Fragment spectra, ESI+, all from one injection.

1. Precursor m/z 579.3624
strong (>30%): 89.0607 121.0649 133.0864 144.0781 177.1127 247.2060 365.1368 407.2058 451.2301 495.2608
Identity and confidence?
Fragments with one fitting formula: 133.0864 C6H13O3+, 89.0607 C4H9O2+. tR 411 s.

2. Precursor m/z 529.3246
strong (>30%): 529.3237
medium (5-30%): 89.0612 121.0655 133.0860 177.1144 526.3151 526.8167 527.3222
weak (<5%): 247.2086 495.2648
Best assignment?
Fragments with one fitting formula: 121.0655 C8H9O+. tR 419 s.

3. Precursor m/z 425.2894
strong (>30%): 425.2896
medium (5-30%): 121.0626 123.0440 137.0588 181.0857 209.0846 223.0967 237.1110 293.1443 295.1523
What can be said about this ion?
Best ion formula, uncertain: C24H41O6+. Estimated probability 0.66. tR 485 s.
Possible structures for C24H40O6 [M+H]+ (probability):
  4,5-di-O-acetyl hygrophorone A14, CCCCCCCCCCCCCCC(OC(C)=O)C1(O)C(=O)C=CC1OC(C)=O, p=0.29
  CCCCCCCCc1ccc2c(c1)OCCOCCOCCOCCOCCO2, p=0.08
  not listed, p=0.63
Peak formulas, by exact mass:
  425.2896 precursor
  295.1523 C16H23O5+
  237.1110 C13H17O4+
  223.0967 C12H15O4+
  181.0857 C10H13O3+
  137.0588 C8H9O2+
  123.0440 C7H7O2+

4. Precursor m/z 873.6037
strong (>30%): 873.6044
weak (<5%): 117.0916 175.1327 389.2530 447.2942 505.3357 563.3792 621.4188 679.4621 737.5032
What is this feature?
Fragments with one fitting formula: 117.0916 C6H13O2+. tR 602 s.

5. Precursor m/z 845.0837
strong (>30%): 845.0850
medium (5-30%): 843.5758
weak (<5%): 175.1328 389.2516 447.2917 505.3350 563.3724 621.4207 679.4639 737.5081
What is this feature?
No annotation. tR 591 s.

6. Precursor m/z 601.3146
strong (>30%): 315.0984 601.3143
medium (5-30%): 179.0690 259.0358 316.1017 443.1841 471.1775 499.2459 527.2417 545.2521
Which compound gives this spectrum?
Candidate ion formulas, none certain: C35H46NaO7+ (score 0.13, explains 88%). Mass differences fit C4H8 to 545.2521. tR 490 s.

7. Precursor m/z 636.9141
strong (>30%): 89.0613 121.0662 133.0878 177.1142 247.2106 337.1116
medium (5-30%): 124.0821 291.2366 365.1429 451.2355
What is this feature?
Unassigned. tR 418 s.

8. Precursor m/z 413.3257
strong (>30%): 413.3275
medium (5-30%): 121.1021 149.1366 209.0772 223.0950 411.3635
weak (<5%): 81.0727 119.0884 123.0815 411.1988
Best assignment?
Fragments with one fitting formula: 121.1021 C9H13+. tR 474 s.

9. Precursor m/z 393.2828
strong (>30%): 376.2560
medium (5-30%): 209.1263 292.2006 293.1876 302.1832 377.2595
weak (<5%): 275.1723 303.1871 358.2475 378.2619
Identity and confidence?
Candidate ion formulas, none certain: C19H38N4NaO3+ (score 0.09, explains 70%). Mass differences fit NH3 to 376.2560. tR 334 s.

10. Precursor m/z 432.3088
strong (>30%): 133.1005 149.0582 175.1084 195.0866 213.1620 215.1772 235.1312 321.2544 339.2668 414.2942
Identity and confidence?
Fragments with one fitting formula: 133.1005 C10H13+. tR 287 s.

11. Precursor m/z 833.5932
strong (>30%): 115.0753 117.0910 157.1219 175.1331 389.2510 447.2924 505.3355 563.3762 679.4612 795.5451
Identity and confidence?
Not annotated. tR 591 s.

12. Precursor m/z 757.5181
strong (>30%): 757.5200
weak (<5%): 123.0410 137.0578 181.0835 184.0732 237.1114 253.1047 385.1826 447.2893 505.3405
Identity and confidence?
Unassigned. tR 557 s.

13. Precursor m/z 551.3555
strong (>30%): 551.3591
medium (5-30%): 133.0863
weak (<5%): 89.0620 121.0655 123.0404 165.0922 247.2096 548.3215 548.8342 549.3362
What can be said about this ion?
Best ion formula, uncertain: C29H52NaO8+. This ion alone may not settle the call. tR 424 s.

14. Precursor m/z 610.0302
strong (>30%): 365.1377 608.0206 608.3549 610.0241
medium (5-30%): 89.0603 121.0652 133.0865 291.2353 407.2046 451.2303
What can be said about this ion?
Fragments with one fitting formula: 133.0865 C6H13O3+, 121.0652 C8H9O+, 89.0603 C4H9O2+. tR 411 s.

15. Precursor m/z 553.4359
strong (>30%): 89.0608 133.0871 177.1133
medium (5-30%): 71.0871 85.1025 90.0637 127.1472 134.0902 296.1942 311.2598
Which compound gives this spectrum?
Fragments with one fitting formula: 127.1472 C9H19+. tR 451 s.

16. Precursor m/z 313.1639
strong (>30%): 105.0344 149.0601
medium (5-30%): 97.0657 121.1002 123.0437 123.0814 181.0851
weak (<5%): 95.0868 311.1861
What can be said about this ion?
Best ion formula, uncertain: C16H25O6+. The call may need more than this one scan. Estimated probability 0.54. tR 484 s.
Peak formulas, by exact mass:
  181.0851 C10H13O3+
  149.0601 C9H9O2+
  123.0814 C8H11O+
  123.0437 C7H7O2+
  121.1002 C9H13+
  105.0344 C7H5O+
  97.0657 C6H9O+

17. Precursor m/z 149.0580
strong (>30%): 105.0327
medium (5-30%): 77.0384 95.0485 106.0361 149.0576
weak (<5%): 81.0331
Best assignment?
Best ion formula, uncertain: C7H10NaO2+. May be an in-source fragment. tR 357 s.

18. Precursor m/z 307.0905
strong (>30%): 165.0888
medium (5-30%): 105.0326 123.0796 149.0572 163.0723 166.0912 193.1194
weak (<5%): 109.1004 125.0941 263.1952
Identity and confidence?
Candidate ion formulas, none certain: C12H16N2NaO6+ (score 0.08, explains 71%). tR 385 s.

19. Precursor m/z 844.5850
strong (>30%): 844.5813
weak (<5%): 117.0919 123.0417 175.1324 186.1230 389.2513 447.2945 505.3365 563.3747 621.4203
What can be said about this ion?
Fragments with one fitting formula: 117.0919 C6H13O2+. tR 593 s.

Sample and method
Organism: Homo sapiens
Mass spectrometer: maXis
Sample metadata: material: infant stool; method: C18 RP-UHPLC, positive mode, Bruker maXis; clinical group: preterm infant
Study: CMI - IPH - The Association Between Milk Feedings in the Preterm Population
